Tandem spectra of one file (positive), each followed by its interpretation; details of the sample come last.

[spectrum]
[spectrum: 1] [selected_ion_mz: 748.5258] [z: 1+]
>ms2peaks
57.071 4%
67.055 7% <C5H7+>
71.086 4%
79.055 6% <C6H7+>
81.071 7% <C6H9+>
86.097 8% <C5H12N+>
91.055 4%
93.070 6% <C7H9+>
95.086 8% <C7H11+>
105.071 5% <C8H9+>
107.086 4%
109.102 4% <C8H13+>
117.070 3%
125.000 4% <C2H6O4P+>
131.086 6% <C10H11+>
145.101 3%
169.100 4%
184.073 100% <C5H15NO4P+>
185.076 4%
294.316 4% <C20H40N+>
357.240 4%
392.291 4%
-> Tentative composition C43H75NO7P+. This scan alone may not settle the call. Estimated probability 0.69. RT 553 s. Energy setting: 30.

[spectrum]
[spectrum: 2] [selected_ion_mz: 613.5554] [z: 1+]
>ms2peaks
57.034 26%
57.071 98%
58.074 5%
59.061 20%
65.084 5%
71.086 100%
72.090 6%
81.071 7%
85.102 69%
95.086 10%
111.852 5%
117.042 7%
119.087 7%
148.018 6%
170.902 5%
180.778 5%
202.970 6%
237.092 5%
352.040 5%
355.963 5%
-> Formula candidates: C41H73O3+ 0.87. The first would be C41H72O3 as [M+H]+. Assuming C41H73O3+: assigned ions: 119.087 C9H11+, 95.086 C7H11+, 85.102 C6H13+, 81.071 C6H9+, 71.086 C5H11+, 57.071 C4H9+, 57.034 C3H5O+. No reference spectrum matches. RT 554 s. Energy setting: 30.

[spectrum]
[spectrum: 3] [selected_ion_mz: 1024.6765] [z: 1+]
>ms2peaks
252.269 10% <C17H34N+>
253.272 2%
256.263 2%
264.268 100% <C18H34N+>
265.272 22%
282.279 13% <C18H36NO+>
283.282 3%
502.498 4%
520.509 11%
521.512 5%
-> Likely formula C52H97NO18 ([M+H]+, ion C52H98NO18+). Class: Sphingolipids. Estimated probability 0.96. RT 556 s. Energy setting: 30.
Chance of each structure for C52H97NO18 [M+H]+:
- CCCCCCCCCCCCCC=CC(O)C(COC1OC(CO)C(OC2OC(CO)C(OC3OC(CO)C(O)C(O)C3O)C(O)C2O)C(O)C1O)NC(=O)CCCCCCCCCCCCCCC, p=30%
- iGb3Cer d18:1/16:0, CCCCCCCCCCCCCC=CC(O)C(COC1OC(CO)C(OC2OC(CO)C(O)C(OC3OC(CO)C(O)C(O)C3O)C2O)C(O)C1O)NC(=O)CCCCCCCCCCCCCCC, p=16%
- CCCCCCCCCCCCCC=CC(O)C(COC1OC(COC2OC(COC3OC(CO)C(O)C(O)C3O)C(O)C(O)C2O)C(O)C(O)C1O)NC(=O)CCCCCCCCCCCCCCC, p=7%
- something else, p=47%

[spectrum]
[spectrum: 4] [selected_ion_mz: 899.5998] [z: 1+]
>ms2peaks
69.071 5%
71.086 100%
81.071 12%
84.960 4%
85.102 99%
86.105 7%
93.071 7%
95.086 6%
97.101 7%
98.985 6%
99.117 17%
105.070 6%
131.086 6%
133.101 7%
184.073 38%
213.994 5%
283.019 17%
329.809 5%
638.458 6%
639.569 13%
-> Small ions: 133.101 C10H13+, 131.086 C10H11+, 105.070 C8H9+, 99.117 C7H15+, 97.101 C7H13+, 95.086 C7H11+, 93.071 C7H9+, 85.102 C6H13+, 81.071 C6H9+, 71.086 C5H11+, 69.071 C5H9+. No formula scored well. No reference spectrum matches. RT 556 s. Energy setting: 30.

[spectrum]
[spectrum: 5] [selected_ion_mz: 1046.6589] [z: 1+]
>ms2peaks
92.080 2%
242.288 1%
264.269 2%
347.096 4% <C12H20NaO10+>
365.104 4% <C21H17O6+>
509.147 2%
527.159 2%
722.553 6%
723.557 2%
884.607 51% <C46H87NNaO13+ (C6H10O5 lost)>
885.610 28%
886.614 9%
1046.659 100% <C52H97NNaO18+ (precursor)>
-> Tentatively iGb3Cer d18:1/16:0, CCCCCCCCCCCCCC=CC(O)C(COC1OC(CO)C(OC2OC(CO)C(O)C(OC3OC(CO)C(O)C(O)C3O)C2O)C(O)C1O)NC(=O)CCCCCCCCCCCCCCC or a related isomer (C52H97NO18, [M+Na]+). Estimated probability 0.52. RT 557 s. Energy setting: 30.
Chance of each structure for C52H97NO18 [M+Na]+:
- iGb3Cer d18:1/16:0, CCCCCCCCCCCCCC=CC(O)C(COC1OC(CO)C(OC2OC(CO)C(O)C(OC3OC(CO)C(O)C(O)C3O)C2O)C(O)C1O)NC(=O)CCCCCCCCCCCCCCC, p=8%
- CCCCCCCCCCCCCC=CC(O)C(COC1OC(CO)C(OC2OC(CO)C(OC3OC(CO)C(O)C(O)C3O)C(O)C2O)C(O)C1O)NC(=O)CCCCCCCCCCCCCCC, p=7%
- CCCCCCCCCCCCC=CC(O)C(COC1OC(CO)C(OC2OC(CO)C(OC3OC(CO)C(O)C(O)C3O)C(O)C2O)C(O)C1O)NC(=O)CCCCCCCCCCCCCCCC, p=4%
- CCCCCCCCCCCCCCC=CC(O)C(COC1OC(CO)C(OC2OC(CO)C(OC3OC(CO)C(O)C(O)C3O)C(O)C2O)C(O)C1O)NC(=O)CCCCCCCCCCCCCC, p=3%
- something else, p=78%

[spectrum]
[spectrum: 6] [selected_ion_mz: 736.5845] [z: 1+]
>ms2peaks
59.061 2%
67.055 2%
81.071 3%
86.097 9% <C5H12N+>
95.086 3%
125.000 4% <C2H6O4P+>
184.073 100% <C5H15NO4P+>
185.077 5%
597.487 4% <C32H70O7P+ (C8H13NO lost)>
-> A weak lead: PC O-32:0;O, C40H82NO8P, [M+H]+. Estimated probability 0.81. RT 558 s. Energy setting: 30.

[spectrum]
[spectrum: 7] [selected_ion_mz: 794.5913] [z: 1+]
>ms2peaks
57.071 20% <C4H9+>
67.055 13% <C5H7+>
69.071 19% <C5H9+>
71.086 24% <C5H11+>
81.071 25% <C6H9+>
83.086 21% <C6H11+>
85.102 18% <C6H13+>
86.097 9%
95.086 35% <C7H11+>
97.102 18% <C7H13+>
109.102 17% <C8H13+>
111.117 8% <C8H15+>
121.101 7% <C9H13+>
123.117 10% <C9H15+>
135.117 6% <C10H15+>
184.073 89% <C5H15NO4P+>
185.076 6%
265.252 8%
339.290 6% <C21H39O3+>
605.550 100% <C39H73O4+ (C3H12NO6P lost)>
606.554 55%
607.558 14%
-> Tentative composition C42H85NO10P+. Class: Glycerophospholipids. Another ion of the same compound would help confirm this. Estimated probability 0.89. RT 559 s. Energy setting: 30.

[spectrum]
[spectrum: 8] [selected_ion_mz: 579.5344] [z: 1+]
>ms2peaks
57.071 100% <C4H9+>
59.061 25%
69.071 33% <C5H9+>
71.086 87% <C5H11+>
81.071 55% <C6H9+>
83.086 24% <C6H11+>
85.102 41% <C6H13+>
95.086 82% <C7H11+>
97.101 39% <C7H13+>
109.102 32% <C8H13+>
123.117 30% <C9H15+>
332.287 20%
346.847 18%
375.737 17%
394.363 18%
508.262 19%
527.572 17%
554.097 16%
579.535 37% <C37H71O4+ (precursor)>
-> Likely formula C37H72O5 ([M+H-H2O]+, ion C37H71O4+). Estimated probability 0.83. RT 559 s. Energy setting: 30.

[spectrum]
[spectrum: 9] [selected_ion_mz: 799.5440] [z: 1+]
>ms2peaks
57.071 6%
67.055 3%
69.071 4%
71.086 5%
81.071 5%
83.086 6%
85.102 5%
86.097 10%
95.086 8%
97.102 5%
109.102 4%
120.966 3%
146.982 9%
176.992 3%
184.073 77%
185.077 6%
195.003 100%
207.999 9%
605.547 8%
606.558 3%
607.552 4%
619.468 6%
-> Small ions: 95.086 C7H11+, 86.097 C5H12N+, 85.102 C6H13+, 83.086 C6H11+, 81.071 C6H9+, 71.086 C5H11+, 57.071 C4H9+. No formula scored well. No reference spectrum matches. RT 560 s. Energy setting: 30.

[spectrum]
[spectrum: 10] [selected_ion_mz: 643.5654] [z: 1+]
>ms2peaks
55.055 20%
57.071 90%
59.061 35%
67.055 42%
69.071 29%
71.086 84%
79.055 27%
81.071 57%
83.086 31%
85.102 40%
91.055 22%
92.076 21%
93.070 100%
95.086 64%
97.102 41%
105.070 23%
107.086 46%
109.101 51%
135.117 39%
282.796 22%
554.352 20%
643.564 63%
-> Formula candidates: C42H75O4+ 0.88. The first would be C42H74O4 as [M+H]+. Assuming C42H75O4+: main product ions: 135.117 C10H15+, 109.101 C8H13+, 107.086 C8H11+, 105.070 C8H9+, 97.102 C7H13+, 95.086 C7H11+, 93.070 C7H9+, 91.055 C7H7+, 85.102 C6H13+, 83.086 C6H11+, 81.071 C6H9+, 79.055 C6H7+, 71.086 C5H11+, 69.071 C5H9+, 67.055 C5H7+, 57.071 C4H9+, 55.055 C4H7+. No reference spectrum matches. RT 561 s. Energy setting: 30.

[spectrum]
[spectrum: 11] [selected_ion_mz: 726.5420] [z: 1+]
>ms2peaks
86.097 9% <C5H12N+>
125.000 3%
146.982 3%
184.073 100% <C5H15NO4P+>
185.077 6%
-> A weak lead: PE O-36:4, C41H76NO7P, [M+H]+. Estimated probability 0.68. RT 561 s. Energy setting: 30.

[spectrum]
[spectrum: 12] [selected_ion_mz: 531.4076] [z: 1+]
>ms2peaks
57.071 26% <C4H9+>
59.061 2%
69.071 6% <C5H9+>
71.086 23% <C5H11+>
73.029 22% <C3H5O2+>
77.006 4% <C2H5OS+>
83.086 4%
85.102 19% <C6H13+>
88.113 14%
92.077 4%
97.102 6% <C7H13+>
99.117 3%
102.128 2%
105.001 100% <C3H5O2S+>
106.004 3%
106.997 5%
111.117 6% <C8H15+>
113.133 2%
123.011 7% <C3H7O3S+>
136.940 3%
229.272 2%
523.686 2%
-> [M+H]+ of C30H58O5S; probably CCCCCCCCCCCCOC(=O)CCSCCC(=O)OCCCCCCC(O)CCCCC or a near isomer. Estimated probability 0.85. RT 561 s. Energy setting: 30.
Chance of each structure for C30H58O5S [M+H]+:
- Didodecyl 3,3'-sulphinylbispropionate, CCCCCCCCCCCCOC(=O)CC[S+]([O-])CCC(=O)OCCCCCCCCCCCC, p=30%
- CCCCCCCCCCCCOC(=O)CCSCCC(=O)OCCCCCCC(O)CCCCC, p=5%
- CCCCCCCCCCCCOC(=O)CCSCC(O)C(=O)OCCCCCCCCCCCC, p=4%
- CC(C)CCCCCCCCCOC(=O)CC[S+]([O-])CCC(=O)OCCCCCCCCCC(C)C (in silico), p=3%
- CCCCCCCCCCCCOC(=O)CCSCCC(=O)OCCCCCCCCCCCCO (in silico), p=3%
- something else, p=55%

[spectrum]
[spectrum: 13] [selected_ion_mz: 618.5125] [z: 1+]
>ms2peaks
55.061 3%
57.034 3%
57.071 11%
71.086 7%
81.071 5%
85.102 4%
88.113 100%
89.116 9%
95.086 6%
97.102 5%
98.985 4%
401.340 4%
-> Small ions: 95.086 C7H11+, 88.113 C5H14N+, 81.071 C6H9+, 71.086 C5H11+, 57.071 C4H9+. No formula scored well. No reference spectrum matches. RT 562 s. Energy setting: 30.

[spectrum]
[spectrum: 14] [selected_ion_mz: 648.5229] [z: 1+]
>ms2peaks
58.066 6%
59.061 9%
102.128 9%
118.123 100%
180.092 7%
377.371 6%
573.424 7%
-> Small ions: 118.123 C6H16NO+, 102.128 C6H16N+, 59.061 C2H7N2+, 58.066 C3H8N+. No formula scored well. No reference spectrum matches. RT 563 s. Energy setting: 30.

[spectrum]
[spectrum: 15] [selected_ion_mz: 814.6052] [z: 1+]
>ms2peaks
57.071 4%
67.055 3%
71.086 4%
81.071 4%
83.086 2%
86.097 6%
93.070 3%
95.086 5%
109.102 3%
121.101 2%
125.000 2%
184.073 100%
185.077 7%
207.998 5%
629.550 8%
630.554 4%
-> Small ions: 95.086 C7H11+, 86.097 C5H12N+. No formula scored well. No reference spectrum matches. RT 564 s. Energy setting: 30.

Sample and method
Organism: Homo sapiens
Mass spectrometer: Thermo Q Exactive Orbitrap
Strain: THP1
Genotype: IFITM3 overexpression
Material: cultured cells
Sample: chromatography: Reversed phase; ACQUITY UPLC HSS T3 (150 x 2.1mm,1.8um); group: THP1 Oe-IFITM3
Dataset: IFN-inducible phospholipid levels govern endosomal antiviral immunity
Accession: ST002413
